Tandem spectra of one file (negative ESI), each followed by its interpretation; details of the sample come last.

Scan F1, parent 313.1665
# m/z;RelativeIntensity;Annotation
164.9272;0.01;
174.9560;0.01;
233.0819;0.01;C13H13O4- loss of C3H12O2
245.1396;0.01;C12H21O5- loss of C4H4O
256.8679;0.01;
269.1761;0.01;C15H25O4- loss of CO2
269.8661;0.01;
295.1553;0.06;C16H23O5- loss of H2O
313.1658;1.00;precursor
Assignment: Ion C16H25O6-, likely [M-H]- of C16H26O6; structure open. A better scan would help confirm this. (p = 0.86). CE 15.
Candidates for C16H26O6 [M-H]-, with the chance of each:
- 6,11-dioxohexadecanedioic acid, O=C(O)CCCCC(=O)CCCCC(=O)CCCCC(=O)O (0.27)
- something else (0.73)

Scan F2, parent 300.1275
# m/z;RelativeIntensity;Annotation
153.0738;0.11;C9H13S-
171.0843;1.00;C9H15OS-
172.0879;0.07;
220.0974;0.02;
Assignment: Ion C14H22NO4S-, likely [M-H]- of C14H23NO4S; structure open. Likely class: Carboxylic acids and derivatives. (p = 0.83). CE 30.

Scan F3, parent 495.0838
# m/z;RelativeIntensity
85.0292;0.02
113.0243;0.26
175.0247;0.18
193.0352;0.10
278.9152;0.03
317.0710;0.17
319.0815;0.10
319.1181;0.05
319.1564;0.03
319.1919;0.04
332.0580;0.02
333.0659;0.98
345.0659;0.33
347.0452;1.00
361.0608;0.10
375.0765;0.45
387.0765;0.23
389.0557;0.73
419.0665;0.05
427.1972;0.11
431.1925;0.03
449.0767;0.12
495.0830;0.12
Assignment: Neutral losses: CH2O2 to 449.0767. Fragments with one fitting formula: 113.0243 C5H5O3-. Possible markers: 113.0243 (hexuronic acid or hexose fragment). Ranked ion formulas (unconfirmed): C18H23O14S- (score 0.10, explains 88%). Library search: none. CE 20.

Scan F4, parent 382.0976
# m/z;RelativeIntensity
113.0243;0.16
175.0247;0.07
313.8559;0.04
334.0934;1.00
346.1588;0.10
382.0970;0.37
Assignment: Neutral losses: CH4S to 334.0934. Ranked ion formulas (unconfirmed): C17H20NO7S- (score 0.66, explains 81%). Top candidate: [M-H]- of C17H21NO7S. If C17H20NO7S-: assigned ions: 334.0934 C16H16NO7-, 175.0247 C6H7O6-, 113.0243 C5H5O3-. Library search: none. CE 15.

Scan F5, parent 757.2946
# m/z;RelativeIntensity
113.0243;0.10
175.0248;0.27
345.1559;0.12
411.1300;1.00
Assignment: Ranked ion formulas (unconfirmed): C35H49O18- (score 0.62, explains 100%). If C35H49O18-: fragment formulas: 411.1300 C19H23O10-, 345.1559 C16H25O8-, 175.0248 C6H7O6-, 113.0243 C5H5O3-. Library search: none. CE 15.

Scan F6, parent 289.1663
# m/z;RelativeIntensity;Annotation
174.9560;0.02;
221.0798;0.01;
271.1554;0.02;C14H23O5- loss of H2O
289.1660;1.00;precursor
Assignment: Tentative composition C14H25O6-. (p = 0.89). CE 10.
Candidates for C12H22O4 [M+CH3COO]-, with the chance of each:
- Dodecanedioic acid, O=C(O)CCCCCCCCCCC(=O)O (0.26)
- something else (0.74)

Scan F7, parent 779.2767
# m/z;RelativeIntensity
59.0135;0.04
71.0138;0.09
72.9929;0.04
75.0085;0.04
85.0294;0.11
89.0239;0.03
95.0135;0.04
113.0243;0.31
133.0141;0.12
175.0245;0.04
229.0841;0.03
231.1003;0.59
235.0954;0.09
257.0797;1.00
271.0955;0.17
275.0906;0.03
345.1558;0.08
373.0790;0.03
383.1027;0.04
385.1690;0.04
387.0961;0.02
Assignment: Fragments with one fitting formula: 113.0243 C5H5O3-, 85.0294 C4H5O2-, 71.0138 C3H3O2-. Possible markers: 113.0243 (hexuronic acid or hexose fragment). No confident formula. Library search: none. CE 40.

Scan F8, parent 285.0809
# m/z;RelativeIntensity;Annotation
59.0137;0.03;C2H3O2-
71.0138;0.01;C3H3O2-
72.9930;0.03;C2HO3-
73.0294;0.01;C3H5O2-
75.0087;0.01;C2H3O3-
79.9573;0.01;
183.0122;0.07;C8H7O3S-
198.0358;0.01;C9H10O3S-•
205.0870;0.01;C12H13O3- loss of CH4O2S
225.0593;0.01;C11H13O3S- loss of C2H4O2
285.0805;1.00;precursor
Assignment: Tentative composition C13H17O5S-. (p = 0.81). CE 30.

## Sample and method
Organism listed for the study: Homo sapiens
Project: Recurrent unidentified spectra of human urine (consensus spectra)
